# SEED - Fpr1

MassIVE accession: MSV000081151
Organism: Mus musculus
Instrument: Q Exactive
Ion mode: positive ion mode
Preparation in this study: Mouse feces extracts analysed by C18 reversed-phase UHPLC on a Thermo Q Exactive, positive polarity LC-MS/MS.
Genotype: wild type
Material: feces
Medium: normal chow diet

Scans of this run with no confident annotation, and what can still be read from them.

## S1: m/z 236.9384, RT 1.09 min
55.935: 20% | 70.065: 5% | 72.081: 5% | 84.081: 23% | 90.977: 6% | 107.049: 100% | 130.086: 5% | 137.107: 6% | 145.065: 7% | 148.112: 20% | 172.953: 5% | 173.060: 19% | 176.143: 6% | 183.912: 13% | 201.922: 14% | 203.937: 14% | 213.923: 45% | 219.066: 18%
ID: Reads as inorganic or metal-containing ion. This scan alone may not settle the call. Confidence 0.78.

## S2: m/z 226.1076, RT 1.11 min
55.055: 9% (C4H7+ (C7H9NO4 lost)) | 83.049: 4% (C5H7O+ (C6H9NO3 lost)) | 84.081: 10% (C5H10N+ (C6H6O4 lost)) | 84.960: 5% | 90.977: 5% | 101.060: 17% (C5H9O2+ (C6H7NO2 lost)) | 126.055: 39% (C6H8NO2+ (C5H8O2 lost)) | 134.096: 15% (C9H12N+ (C2H4O4 lost)) | 143.997: 3% | 161.107: 15% | 162.008: 4% | 180.101: 24% (C10H14NO2+ (CH2O2 lost)) | 180.115: 3% | 184.969: 16% | 201.973: 2% | 203.939: 9% | 208.944: 4% | 226.107: 100% (C11H16NO4+ (precursor))
ID: C11H16NO4+; most likely C11H15NO4 as [M+H]+. No structure assigned. Likely class: Carboxylic acids and derivatives. This scan alone may not settle the call. Confidence 0.89.

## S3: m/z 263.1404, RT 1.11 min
60.023: 3% | 70.065: 46% (C4H8N+ (C7H15NO3S lost)) | 74.071: 3% | 84.081: 13% (C5H10N+ (C6H13NO3S lost)) | 86.096: 100% (C5H12N+ (C6H11NO3S lost)) | 150.058: 19% (C5H12NO2S+ (C6H11NO lost)) | 182.060: 5% | 200.070: 4% | 202.086: 20% | 203.187: 4% | 228.066: 5% | 246.076: 8% | 263.139: 40% (C11H23N2O3S+ (precursor))
ID: [M+H]+ of C11H22N2O3S; probably Leu-met, CSCCC(NC(=O)C(N)CC(C)C)C(=O)O or a near isomer. Likely class: Carboxylic acids and derivatives. Confidence 0.70.
Possible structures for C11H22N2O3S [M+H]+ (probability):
- 18% Leu-met, CSCCC(NC(=O)C(N)CC(C)C)C(=O)O
- 10% H-Ile-Met-OH, CCC(C)C(N)C(=O)NC(CCSC)C(=O)O
- 72% none of these

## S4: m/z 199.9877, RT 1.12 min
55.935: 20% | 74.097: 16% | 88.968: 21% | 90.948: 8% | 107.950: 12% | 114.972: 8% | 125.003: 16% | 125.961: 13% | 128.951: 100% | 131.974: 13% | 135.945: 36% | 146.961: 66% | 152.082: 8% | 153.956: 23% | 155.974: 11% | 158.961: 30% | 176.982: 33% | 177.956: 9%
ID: Reads as inorganic or metal-containing ion. Confidence 0.80.

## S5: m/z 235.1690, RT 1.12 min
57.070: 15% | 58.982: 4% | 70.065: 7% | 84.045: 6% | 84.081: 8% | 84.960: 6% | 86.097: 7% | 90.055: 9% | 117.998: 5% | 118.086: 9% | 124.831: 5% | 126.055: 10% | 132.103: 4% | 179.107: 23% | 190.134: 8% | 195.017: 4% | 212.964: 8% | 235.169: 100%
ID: Neutral losses: C4H8 to 179.107. Small ions: 86.097 C5H12N+, 84.081 C5H10N+, 70.065 C4H8N+, 57.070 C4H9+.

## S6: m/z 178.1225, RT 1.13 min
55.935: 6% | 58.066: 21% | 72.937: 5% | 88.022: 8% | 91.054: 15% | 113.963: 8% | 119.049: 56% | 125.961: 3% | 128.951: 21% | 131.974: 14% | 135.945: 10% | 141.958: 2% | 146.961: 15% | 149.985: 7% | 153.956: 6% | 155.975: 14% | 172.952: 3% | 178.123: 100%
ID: [M]+ of C11H16NO; a weak lead is trimethyl(phenacyl)azanium, C[N+](C)(C)CC(=O)c1ccccc1 or something close to it.

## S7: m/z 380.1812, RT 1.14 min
70.066: 5% (C4H8N+) | 70.073: 3% | 72.081: 37% (C4H10N+) | 84.081: 4% (C5H10N+) | 111.044: 4% (C6H7O2+) | 120.081: 100% (C8H10N+) | 121.084: 4% | 156.077: 5% (C6H10N3O2+) | 219.149: 62% (C13H19N2O+ (C5H7NO5 lost)) | 246.885: 4% | 247.145: 17% (C14H19N2O2+ (C4H7NO4 lost)) | 266.862: 4% | 336.713: 4%
ID: [M+H]+ of C18H25N3O6; a weak lead is Val-Phe-Asp, CC(C)C(N)C(=O)NC(Cc1ccccc1)C(=O)NC(CC(=O)O)C(=O)O or something close to it. Likely class: Polypeptides. Confidence 0.62.
Possible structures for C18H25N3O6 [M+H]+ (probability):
- 62% Val-Phe-Asp, CC(C)C(N)C(=O)NC(Cc1ccccc1)C(=O)NC(CC(=O)O)C(=O)O
- 38% none of these

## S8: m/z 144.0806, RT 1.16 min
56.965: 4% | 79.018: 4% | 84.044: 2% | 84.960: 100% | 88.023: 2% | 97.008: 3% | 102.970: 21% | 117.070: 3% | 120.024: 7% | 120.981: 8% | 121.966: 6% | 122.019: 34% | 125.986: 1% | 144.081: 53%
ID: Ion formula probably C10H10N+. Some main peaks are unassigned, so the spectrum may be mixed.
